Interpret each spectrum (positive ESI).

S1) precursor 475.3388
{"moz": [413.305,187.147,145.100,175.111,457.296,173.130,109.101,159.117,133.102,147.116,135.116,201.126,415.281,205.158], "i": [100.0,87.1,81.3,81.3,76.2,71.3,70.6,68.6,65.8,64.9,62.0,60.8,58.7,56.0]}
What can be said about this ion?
Ion formula probably C29H47O5+. This scan alone may not settle the call. (p = 0.89). Retention time: 278 s.
Assigned peaks: 413.305 C27H41O3+ (C2H6O2 lost); 205.158 C14H21O+; 187.147 C14H19+; 175.111 C12H15O+; 159.117 C12H15+; 147.116 C11H15+; 109.101 C8H13+

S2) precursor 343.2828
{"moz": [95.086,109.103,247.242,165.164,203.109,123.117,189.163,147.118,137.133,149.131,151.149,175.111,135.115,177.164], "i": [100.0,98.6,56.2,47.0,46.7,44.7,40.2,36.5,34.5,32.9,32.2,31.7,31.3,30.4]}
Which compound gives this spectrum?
Ion formula C20H39O4+; adduct and structure open. This scan alone may not settle the call. Retention time: 273 s.

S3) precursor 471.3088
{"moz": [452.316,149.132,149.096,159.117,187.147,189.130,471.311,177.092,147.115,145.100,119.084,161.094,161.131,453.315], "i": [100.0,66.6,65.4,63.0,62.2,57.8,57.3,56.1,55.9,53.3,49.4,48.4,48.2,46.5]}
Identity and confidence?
Ion formula probably C29H43O5+. Retention time: 266 s.

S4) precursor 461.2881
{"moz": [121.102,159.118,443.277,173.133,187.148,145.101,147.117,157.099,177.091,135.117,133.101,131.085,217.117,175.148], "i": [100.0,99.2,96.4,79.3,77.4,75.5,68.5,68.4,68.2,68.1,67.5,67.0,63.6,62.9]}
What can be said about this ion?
Ion formula probably C27H41O6+. (p = 0.59). Retention time: 272 s.
Assigned peaks: 443.277 C27H39O5+ (H2O lost); 187.148 C14H19+; 177.091 C11H13O2+; 175.148 C13H19+; 159.118 C12H15+; 147.117 C11H15+; 131.085 C10H11+

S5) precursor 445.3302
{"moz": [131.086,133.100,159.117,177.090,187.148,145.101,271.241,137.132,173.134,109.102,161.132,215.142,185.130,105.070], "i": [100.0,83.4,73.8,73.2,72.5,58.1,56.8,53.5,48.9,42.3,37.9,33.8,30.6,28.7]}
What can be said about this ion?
Tentatively CCC=CCC=CCC=CCC=CCC=CCCCC(=O)OC(CCCCC)CC(=O)O or a related isomer (C28H44O4, [M+H]+). (p = 0.70). Retention time: 269 s.
Possible structures for C28H44O4 [M+H]+ (probability): CCC=CCC=CCC=CCC=CCC=CCCCC(=O)OC(CCCCC)CC(=O)O: 13%; CCC=CCC=CCC=CCC=CCC=CCCCCCC(=O)OC(CCC)CC(=O)O: 13%; something else: 74%
Assigned peaks: 271.241 C20H31+; 215.142 C15H19O+; 187.148 C14H19+; 177.090 C11H13O2+; 161.132 C12H17+; 159.117 C12H15+; 137.132 C10H17+; 131.086 C10H11+; 109.102 C8H13+; 105.070 C8H9+

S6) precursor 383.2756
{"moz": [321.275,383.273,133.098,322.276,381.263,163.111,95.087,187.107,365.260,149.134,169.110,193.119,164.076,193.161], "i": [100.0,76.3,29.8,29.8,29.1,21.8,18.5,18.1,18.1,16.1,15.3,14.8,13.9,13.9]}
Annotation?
No confident formula. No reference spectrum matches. Retention time: 276 s.

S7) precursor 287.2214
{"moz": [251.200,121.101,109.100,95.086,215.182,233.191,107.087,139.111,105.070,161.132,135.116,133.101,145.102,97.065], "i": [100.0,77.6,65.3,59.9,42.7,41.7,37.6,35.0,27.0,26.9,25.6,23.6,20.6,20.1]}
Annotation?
C16H31O4+; most likely C16H30O4 as [M+H]+. No structure assigned. (p = 0.76). Retention time: 277 s.
Assigned peaks: 251.200 C16H27O2+ (2 H2O lost); 233.191 C16H25O+ (3 H2O lost); 139.111 C9H15O+; 109.100 C8H13+; 105.070 C8H9+; 97.065 C6H9O+

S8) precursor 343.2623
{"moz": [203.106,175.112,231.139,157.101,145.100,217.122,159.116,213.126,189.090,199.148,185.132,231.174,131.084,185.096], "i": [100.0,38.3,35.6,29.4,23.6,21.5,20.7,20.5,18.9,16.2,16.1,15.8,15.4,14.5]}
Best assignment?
Ion formula probably C23H35O2+. (p = 0.59). Retention time: 271 s.
Assigned peaks: 231.174 C16H23O+; 231.139 C15H19O2+; 217.122 C14H17O2+; 213.126 C15H17O+; 203.106 C13H15O2+; 199.148 C15H19+; 189.090 C12H13O2+; 185.132 C14H17+; 185.096 C13H13O+; 175.112 C12H15O+; 159.116 C12H15+; 157.101 C12H13+

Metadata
Sample origin: Atta texana
MS platform: maXis
Sample metadata: material: fungus garden; method: C18 reversed phase LC, maXis Q-TOF, ESI positive; extract: dichloromethane-methanol (2:1); setting: fungus garden layer D
Project: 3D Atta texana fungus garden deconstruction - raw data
